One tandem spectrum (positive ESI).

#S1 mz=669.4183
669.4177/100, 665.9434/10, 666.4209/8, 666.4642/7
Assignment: The ion is C34H62NaO11+. Another ion of the same compound would help confirm this. Retention 465 s.

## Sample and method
Source given for the study: Homo sapiens
MS platform: maXis
Material: child mattress dust
Health: no asthma
Title: Mattress Dust
MassIVE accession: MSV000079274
